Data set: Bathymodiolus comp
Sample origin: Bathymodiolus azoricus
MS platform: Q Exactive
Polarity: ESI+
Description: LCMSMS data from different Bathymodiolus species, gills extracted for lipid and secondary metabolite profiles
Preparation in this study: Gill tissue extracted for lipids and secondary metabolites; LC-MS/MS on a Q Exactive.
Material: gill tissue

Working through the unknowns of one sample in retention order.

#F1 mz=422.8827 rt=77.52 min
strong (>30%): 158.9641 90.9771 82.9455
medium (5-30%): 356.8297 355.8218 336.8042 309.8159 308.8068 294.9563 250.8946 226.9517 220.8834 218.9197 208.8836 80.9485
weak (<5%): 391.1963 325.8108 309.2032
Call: Reads as inorganic or metal-containing ion. Estimated probability 0.80.

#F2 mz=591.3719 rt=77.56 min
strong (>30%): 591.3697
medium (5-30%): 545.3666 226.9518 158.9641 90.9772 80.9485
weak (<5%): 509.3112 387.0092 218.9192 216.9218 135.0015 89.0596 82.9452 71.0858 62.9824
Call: By mass alone: 89.0596 C4H9O2+, 71.0858 C5H11+. Formula: undetermined. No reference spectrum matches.

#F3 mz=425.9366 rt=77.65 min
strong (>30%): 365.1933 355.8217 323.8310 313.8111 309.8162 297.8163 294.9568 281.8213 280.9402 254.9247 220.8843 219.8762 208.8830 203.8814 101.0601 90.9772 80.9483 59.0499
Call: Reads as inorganic or metal-containing ion. Estimated probability 0.80.

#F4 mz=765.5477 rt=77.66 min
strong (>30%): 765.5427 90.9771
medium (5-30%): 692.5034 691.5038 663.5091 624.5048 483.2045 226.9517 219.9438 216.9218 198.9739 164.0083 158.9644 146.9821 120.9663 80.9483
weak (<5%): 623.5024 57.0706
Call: By mass alone: 57.0706 C4H9+. Formula: undetermined. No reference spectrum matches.

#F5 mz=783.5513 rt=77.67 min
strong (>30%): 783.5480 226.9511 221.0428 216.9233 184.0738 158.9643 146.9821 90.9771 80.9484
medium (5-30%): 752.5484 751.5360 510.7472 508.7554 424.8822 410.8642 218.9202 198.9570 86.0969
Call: By mass alone: 86.0969 C5H12N+. Formula: undetermined. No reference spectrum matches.

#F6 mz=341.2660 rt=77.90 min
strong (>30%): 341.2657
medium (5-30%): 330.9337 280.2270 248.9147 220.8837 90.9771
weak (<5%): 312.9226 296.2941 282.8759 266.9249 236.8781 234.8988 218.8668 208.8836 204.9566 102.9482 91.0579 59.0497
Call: By mass alone: 59.0497 C3H7O+. Formula: undetermined. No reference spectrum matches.

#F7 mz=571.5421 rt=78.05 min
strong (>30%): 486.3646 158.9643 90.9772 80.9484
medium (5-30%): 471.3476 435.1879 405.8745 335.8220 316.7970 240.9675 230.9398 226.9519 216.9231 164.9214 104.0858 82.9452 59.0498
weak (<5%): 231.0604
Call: Reads as inorganic or metal-containing ion. Estimated probability 0.80.

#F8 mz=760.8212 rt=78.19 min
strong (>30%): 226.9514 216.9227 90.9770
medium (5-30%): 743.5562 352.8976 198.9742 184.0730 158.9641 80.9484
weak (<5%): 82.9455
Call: Likely salt cluster ion: C10H10O20ClNa12+. Estimated probability 0.74.

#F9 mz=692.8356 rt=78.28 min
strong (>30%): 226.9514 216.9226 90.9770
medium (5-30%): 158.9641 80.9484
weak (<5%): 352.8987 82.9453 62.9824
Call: Reads as inorganic or metal-containing ion. Estimated probability 0.80.

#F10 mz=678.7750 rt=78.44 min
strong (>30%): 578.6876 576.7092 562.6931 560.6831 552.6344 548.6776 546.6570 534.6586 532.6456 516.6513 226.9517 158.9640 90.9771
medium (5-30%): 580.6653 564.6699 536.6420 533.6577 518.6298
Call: Reads as inorganic or metal-containing ion. Estimated probability 0.80.

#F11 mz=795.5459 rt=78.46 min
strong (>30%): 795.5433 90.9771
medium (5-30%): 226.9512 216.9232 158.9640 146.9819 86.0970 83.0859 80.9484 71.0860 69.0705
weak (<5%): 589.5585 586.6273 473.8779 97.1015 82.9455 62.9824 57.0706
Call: By mass alone: 97.1015 C7H13+, 86.0970 C5H12N+, 83.0859 C6H11+, 71.0860 C5H11+, 69.0705 C5H9+, 57.0706 C4H9+. Formula: undetermined. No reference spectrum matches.

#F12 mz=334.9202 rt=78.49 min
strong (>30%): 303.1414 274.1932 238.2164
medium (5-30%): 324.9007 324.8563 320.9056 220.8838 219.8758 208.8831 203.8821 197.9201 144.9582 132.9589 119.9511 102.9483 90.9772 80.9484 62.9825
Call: Reads as inorganic or metal-containing ion. Estimated probability 0.80.

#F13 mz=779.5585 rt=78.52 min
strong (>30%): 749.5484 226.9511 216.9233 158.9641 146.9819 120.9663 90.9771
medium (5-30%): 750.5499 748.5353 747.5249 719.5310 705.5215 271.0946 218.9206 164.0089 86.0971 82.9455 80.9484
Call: Precursor loses CH2O to 749.5484. By mass alone: 86.0971 C5H12N+. Formula: undetermined. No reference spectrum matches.

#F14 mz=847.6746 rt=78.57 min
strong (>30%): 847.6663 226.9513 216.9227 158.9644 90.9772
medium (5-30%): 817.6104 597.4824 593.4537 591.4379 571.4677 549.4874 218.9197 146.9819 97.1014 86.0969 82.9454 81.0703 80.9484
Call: By mass alone: 97.1014 C7H13+, 86.0969 C5H12N+, 81.0703 C6H9+. Formula: undetermined. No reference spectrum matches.

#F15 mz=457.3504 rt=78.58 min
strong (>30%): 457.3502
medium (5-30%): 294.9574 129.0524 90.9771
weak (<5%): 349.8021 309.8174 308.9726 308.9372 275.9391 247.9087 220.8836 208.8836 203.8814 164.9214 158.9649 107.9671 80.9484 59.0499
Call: By mass alone: 59.0499 C3H7O+. Formula: undetermined. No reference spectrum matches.
